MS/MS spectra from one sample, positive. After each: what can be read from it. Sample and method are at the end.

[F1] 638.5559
{x:85.1012, rel_int:1489, label:C6H13+; x:87.0441, rel_int:2979, label:C4H7O2+; x:89.0597, rel_int:2622; x:97.1011, rel_int:415, label:C7H13+; x:103.0753, rel_int:10000, label:C5H11O2+; x:121.0859, rel_int:613, label:C5H13O3+; x:131.0702, rel_int:407, label:C6H11O3+; x:147.1014, rel_int:3228, label:C7H15O3+; x:163.0964, rel_int:1080, label:C7H15O4+; x:243.2314, rel_int:428, label:C15H31O2+; x:638.5580, rel_int:573, label:precursor}
Which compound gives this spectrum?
Ion C35H76NO8+, likely [M+NH4]+ of C35H72O8; structure open. It comes off at 7.8 min.
Structure candidates for C35H72O8 [M+NH4]+, most likely first: 0.07 CCCCCCCCCCCCCCCCCCCCOCCOCCOCCOCCOCCOCCOCCOC (in silico) | 0.03 CCCCCCCCCCCOCCOCCOCCOCOCCOCCOCCOCCCCCCCCCCC (in silico) | 0.90 not listed

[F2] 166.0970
{x:83.0605, rel_int:964, label:C4H7N2+ (C4H5NO lost); x:107.0605, rel_int:724, label:C6H7N2+ (C2H5NO lost); x:123.0749, rel_int:721; x:124.0869, rel_int:10000, label:C6H10N3+ (C2H2O lost); x:125.0711, rel_int:884, label:C6H9N2O+ (C2H3N lost); x:125.0821, rel_int:3799; x:125.0904, rel_int:617; x:148.0866, rel_int:817, label:C8H10N3+ (H2O lost); x:149.0820, rel_int:715; x:166.0971, rel_int:5127, label:precursor}
What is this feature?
Ion C8H12N3O+, likely [M+H]+ of C8H11N3O; structure open. It comes off at 7.9 min.
Structure candidates for C8H11N3O [M+H]+, most likely first: 0.09 N-(2,5-dimethylpyrimidin-4-yl)acetamide, CC(=O)Nc1nc(C)ncc1C (in silico) | 0.04 CC(=O)Nc1cnc(C)nc1C (in silico) | 0.04 CC(=O)Nc1nc(C)cnc1C (in silico) | 0.83 not listed

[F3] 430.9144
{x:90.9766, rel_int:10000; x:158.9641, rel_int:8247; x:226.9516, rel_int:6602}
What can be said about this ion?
Reads as salt cluster ion (C6H6O12Na7+). It comes off at 8.0 min.

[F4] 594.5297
{x:85.1012, rel_int:1152, label:C6H13+; x:87.0441, rel_int:3481, label:C4H7O2+; x:89.0597, rel_int:2496; x:97.1011, rel_int:473, label:C7H13+; x:103.0753, rel_int:10000, label:C5H11O2+; x:119.0703, rel_int:469, label:C5H11O3+; x:121.0859, rel_int:404, label:C5H13O3+; x:147.1015, rel_int:3098, label:C7H15O3+; x:163.0964, rel_int:1252, label:C7H15O4+; x:165.1122, rel_int:522, label:C7H17O4+}
Which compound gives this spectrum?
Ion C33H72NO7+, likely [M+NH4]+ of C33H68O7; structure open. It comes off at 8.0 min.

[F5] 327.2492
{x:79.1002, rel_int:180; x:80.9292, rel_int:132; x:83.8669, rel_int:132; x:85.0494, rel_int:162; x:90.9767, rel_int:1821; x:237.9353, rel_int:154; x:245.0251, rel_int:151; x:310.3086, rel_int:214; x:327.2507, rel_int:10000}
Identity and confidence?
Tentative composition C17H36NaO4+. Another ion of the same compound would help confirm this. It comes off at 8.0 min.

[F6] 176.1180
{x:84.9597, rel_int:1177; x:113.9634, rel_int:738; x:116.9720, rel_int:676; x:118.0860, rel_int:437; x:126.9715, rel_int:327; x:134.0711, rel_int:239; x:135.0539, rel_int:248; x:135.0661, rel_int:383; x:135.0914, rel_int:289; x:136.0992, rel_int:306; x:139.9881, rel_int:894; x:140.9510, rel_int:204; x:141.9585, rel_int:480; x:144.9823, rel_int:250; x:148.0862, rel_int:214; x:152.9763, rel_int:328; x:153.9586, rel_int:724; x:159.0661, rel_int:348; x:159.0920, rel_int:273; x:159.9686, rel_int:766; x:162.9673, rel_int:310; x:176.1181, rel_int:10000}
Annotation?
Tentative composition C10H14N3+. This spectrum alone may not be enough to confirm it. It comes off at 8.1 min.

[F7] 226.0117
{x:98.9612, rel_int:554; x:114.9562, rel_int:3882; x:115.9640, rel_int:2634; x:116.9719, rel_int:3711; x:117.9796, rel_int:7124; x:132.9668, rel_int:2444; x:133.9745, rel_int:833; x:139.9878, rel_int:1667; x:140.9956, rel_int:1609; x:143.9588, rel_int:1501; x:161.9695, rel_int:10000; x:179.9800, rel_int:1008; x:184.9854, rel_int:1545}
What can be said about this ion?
Likely inorganic or metal-containing ion. It comes off at 8.1 min.

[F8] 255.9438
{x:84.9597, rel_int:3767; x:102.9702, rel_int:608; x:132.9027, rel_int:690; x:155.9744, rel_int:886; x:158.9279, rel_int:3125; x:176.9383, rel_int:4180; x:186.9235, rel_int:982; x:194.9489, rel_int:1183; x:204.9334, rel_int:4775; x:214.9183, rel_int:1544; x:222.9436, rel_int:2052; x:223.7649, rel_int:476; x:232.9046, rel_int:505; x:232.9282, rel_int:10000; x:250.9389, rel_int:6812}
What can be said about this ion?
Likely inorganic or metal-containing ion. It comes off at 8.3 min.

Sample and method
Source given for the study: environmental samples
Acquired on: Q Exactive
Extract: solid phase extraction (PPL), methanol
Method: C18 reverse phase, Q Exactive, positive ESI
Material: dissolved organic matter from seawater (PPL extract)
Study: Lab ETNP 2017 and 2018
